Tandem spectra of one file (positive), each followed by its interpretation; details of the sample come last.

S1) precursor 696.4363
{"masses": [583.833,479.238,177.112,133.086,131.070,89.060,87.045], "heights": [2,2,14,59,3,100,17], "annotation": ["","","C8H17O4+ from *CCOCCOCCOCCO","C6H13O3+ from *CCOCCOCCO","","C4H9O2+ from *CCOCCO","C4H7O2+"]}
Annotation: [M+NH4]+ of C30H62O16, probably HO-PEG15-OH, OCCOCCOCCOCCOCCOCCOCCOCCOCCOCCOCCOCCOCCOCCOCCO. Likely class: Organooxygen compounds. (p = 0.89). Elutes at 3.5 min.
Possible structures for C30H62O16 [M+NH4]+ (probability): HO-PEG15-OH, OCCOCCOCCOCCOCCOCCOCCOCCOCCOCCOCCOCCOCCOCCOCCO 89%; not listed 11%

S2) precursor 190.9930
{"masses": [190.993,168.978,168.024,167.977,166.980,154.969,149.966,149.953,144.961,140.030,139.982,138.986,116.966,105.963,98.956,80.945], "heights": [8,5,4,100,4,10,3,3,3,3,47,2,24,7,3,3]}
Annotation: Reads as inorganic or metal-containing ion. (p = 0.80). Elutes at 3.5 min.

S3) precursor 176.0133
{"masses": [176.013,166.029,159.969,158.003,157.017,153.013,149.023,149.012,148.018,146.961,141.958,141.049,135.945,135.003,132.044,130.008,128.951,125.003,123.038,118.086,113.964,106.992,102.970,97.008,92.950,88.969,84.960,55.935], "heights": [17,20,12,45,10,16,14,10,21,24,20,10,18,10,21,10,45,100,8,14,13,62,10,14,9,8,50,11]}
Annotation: Likely calcium adduct ion: CaC6H6N3O+. This scan alone may not settle the call. (p = 0.81). Elutes at 3.5 min.

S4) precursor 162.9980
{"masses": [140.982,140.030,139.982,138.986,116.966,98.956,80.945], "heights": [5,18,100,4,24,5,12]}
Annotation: Reads as inorganic or metal-containing ion. (p = 0.80). Elutes at 3.5 min.

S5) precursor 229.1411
{"masses": [229.141,217.109,208.103,207.024,206.935,183.100,173.117,165.127,148.087,147.117,133.101,124.087,109.101,105.070,97.065,95.086,93.070,91.054,86.097,84.960,83.086,81.070,71.086,71.049,69.070,67.055,57.070,55.055], "heights": [100,1,1,3,1,1,2,1,1,3,1,3,10,1,1,2,1,1,1,1,2,2,1,1,3,7,1,1], "annotation": ["C10H22NaO4+ (precursor)","","","","","C8H16NaO3+ loss of C2H6O","C9H17O3+ loss of CH5NaO","","","","C10H13+ loss of H9NaO4","","C8H13+","C8H9+","C6H9O+","C7H11+","C7H9+","C7H7+","","","C6H11+","C6H9+","C5H11+","C4H7O+","C5H9+","C5H7+","C4H9+","C4H7+"]}
Annotation: Best ion formula, uncertain: C10H22NaO4+. This spectrum alone may not be enough to confirm it. (p = 0.73). Elutes at 3.5 min.

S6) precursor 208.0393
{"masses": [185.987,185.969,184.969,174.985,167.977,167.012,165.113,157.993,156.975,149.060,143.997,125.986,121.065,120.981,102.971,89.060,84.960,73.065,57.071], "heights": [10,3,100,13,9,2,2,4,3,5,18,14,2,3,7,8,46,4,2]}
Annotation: Likely calcium adduct ion: CaC7H10N3O2+. (p = 0.66). Elutes at 3.5 min.

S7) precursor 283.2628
{"masses": [278.944,265.251,261.041,260.932,259.964,247.241,243.031,242.922,236.877,231.898,149.132,135.117,133.085,121.101,109.101,107.086,97.101,95.086,93.070,89.060,85.102,83.086,81.070,71.086,69.070,67.055,57.071,55.055], "heights": [6,15,57,100,9,21,7,22,7,14,22,21,9,17,25,17,18,23,6,27,22,26,34,27,31,7,39,20], "annotation": ["","","","","","","","","","","C11H17+","C10H15+","","C9H13+","C8H13+","C8H11+","C7H13+","C7H11+","C7H9+","","C6H13+","C6H11+","C6H9+","C5H11+","C5H9+","C5H7+","C4H9+","C4H7+"]}
Annotation: Ion formula C18H35O2+; adduct and structure open. Likely class: Fatty Acyls. (p = 1.00). Elutes at 3.5 min.

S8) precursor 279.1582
{"masses": [279.156,274.918,261.147,256.908,255.910,246.924,233.132,228.913,227.919,219.057,218.929,210.902,200.918,182.908,167.034,150.027,149.023,117.070,105.070,101.060,95.086,91.055,84.960,81.070,80.948,71.086,57.071], "heights": [34,8,2,23,12,5,5,21,3,2,7,5,20,5,3,2,100,2,3,2,3,2,6,2,16,2,11], "annotation": ["C16H23O4+ (precursor)","","","","","","","","","","","","","","","","C8H5O3+","","","","","","","","","","C4H9+"]}
Annotation: Tentatively Dibutyl phthalate, CCCCOC(=O)c1ccccc1C(=O)OCCCC or a related isomer (C16H22O4, [M+H]+). This scan alone may not settle the call. (p = 0.58). Elutes at 3.6 min.
Possible structures for C16H22O4 [M+H]+ (probability): Dibutyl phthalate, CCCCOC(=O)c1ccccc1C(=O)OCCCC 58%; Diisobutyl phthalate, CC(C)COC(=O)c1ccccc1C(=O)OCC(C)C 6%; not listed 36%

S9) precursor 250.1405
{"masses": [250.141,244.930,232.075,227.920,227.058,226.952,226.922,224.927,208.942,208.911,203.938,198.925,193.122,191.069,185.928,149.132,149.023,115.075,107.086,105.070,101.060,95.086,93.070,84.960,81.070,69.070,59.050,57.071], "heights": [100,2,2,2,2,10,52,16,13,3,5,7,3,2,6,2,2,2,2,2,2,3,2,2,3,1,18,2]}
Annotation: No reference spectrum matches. Formula: undetermined. Fragments with one fitting formula: 95.086 C7H11+, 81.070 C6H9+, 59.050 C3H7O+. Elutes at 3.6 min.

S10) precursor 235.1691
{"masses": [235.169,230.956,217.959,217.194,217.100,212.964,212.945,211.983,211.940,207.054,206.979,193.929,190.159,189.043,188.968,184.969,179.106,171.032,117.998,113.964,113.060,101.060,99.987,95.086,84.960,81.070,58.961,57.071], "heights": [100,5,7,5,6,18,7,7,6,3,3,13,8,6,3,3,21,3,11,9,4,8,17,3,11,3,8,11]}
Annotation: Best ion formula, uncertain: C15H23O2+. Elutes at 3.6 min.

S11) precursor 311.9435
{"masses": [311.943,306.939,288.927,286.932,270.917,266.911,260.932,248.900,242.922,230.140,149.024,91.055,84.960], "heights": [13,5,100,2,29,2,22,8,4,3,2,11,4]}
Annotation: Reads as inorganic or metal-containing ion. (p = 0.80). Elutes at 3.6 min.

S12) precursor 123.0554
{"masses": [123.055,112.040,107.060,106.029,105.070,105.045,100.025,96.081,96.045,95.086,95.049,94.065,83.061,82.066,82.014,81.070,81.053,81.045,80.050,79.055,78.034,68.050,67.055,53.039], "heights": [100,2,1,1,2,1,2,1,11,1,18,1,2,1,1,3,1,1,15,1,1,1,2,1], "annotation": ["C6H7N2O+ (precursor)","","","C6H4NO+ loss of NH3","","","","","C5H6NO+ loss of HCN","","","","","","","","","C4H5N2+ loss of C2H2O","C5H6N+ loss of HNCO","","","","C5H7+ loss of CN2O","C4H5+ loss of C2H2N2O"]}
Annotation: Ion formula C6H7N2O+; adduct and structure open. Likely class: Pyridines and derivatives. (p = 1.00). Elutes at 3.6 min.

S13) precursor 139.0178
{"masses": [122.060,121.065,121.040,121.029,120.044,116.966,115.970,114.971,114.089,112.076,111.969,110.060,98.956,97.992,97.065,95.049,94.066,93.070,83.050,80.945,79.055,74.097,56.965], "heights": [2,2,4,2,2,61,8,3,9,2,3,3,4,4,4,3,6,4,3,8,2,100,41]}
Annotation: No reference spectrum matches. Formula: undetermined. Elutes at 3.6 min.

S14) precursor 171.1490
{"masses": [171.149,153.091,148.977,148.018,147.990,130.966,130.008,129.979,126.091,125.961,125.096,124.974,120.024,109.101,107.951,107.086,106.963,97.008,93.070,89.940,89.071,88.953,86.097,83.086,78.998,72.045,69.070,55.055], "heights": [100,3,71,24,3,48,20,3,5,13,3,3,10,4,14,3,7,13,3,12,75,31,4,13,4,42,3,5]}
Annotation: Tentatively 3-Cyclohexyl-1,1-dimethylurea, CN(C)C(=O)NC1CCCCC1 (C9H18N2O, [M+H]+). Elutes at 3.7 min.

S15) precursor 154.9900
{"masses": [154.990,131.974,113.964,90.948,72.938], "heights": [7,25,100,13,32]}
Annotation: Reads as inorganic or metal-containing ion. (p = 0.80). Elutes at 3.7 min.

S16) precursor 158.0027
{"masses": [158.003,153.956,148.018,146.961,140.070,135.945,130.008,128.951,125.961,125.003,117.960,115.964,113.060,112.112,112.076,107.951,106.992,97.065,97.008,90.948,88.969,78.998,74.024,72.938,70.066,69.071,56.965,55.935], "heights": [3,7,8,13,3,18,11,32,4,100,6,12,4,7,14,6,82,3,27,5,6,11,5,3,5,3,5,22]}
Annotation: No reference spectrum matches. Formula: undetermined. Mass differences fit CO to 130.008. Elutes at 3.7 min.

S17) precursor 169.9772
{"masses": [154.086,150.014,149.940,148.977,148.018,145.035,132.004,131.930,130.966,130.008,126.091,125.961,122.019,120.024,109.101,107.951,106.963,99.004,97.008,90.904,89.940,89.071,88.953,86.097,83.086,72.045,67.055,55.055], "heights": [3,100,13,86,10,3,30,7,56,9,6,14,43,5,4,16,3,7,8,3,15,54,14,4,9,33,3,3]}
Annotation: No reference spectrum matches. Formula: undetermined. Elutes at 3.7 min.

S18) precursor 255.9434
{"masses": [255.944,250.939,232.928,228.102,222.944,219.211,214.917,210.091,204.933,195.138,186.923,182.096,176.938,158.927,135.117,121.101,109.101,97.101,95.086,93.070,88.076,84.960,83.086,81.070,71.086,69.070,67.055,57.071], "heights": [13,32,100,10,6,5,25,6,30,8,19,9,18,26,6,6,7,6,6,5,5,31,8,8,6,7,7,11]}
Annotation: Reads as inorganic or metal-containing ion. This scan alone may not settle the call. (p = 0.71). Elutes at 3.7 min.

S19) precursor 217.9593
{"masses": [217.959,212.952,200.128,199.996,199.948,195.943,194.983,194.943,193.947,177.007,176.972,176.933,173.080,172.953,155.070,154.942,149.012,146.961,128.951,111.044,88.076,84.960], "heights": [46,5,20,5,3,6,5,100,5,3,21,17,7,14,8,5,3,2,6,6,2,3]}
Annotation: Reads as inorganic or metal-containing ion. (p = 0.80). Elutes at 3.7 min.

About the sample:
MS platform: Q Exactive
Preparation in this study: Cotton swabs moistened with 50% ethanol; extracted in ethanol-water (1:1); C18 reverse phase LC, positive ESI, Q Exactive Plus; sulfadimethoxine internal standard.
Run type: standard
Method: C18 positive ESI Q Exactive Plus
Study: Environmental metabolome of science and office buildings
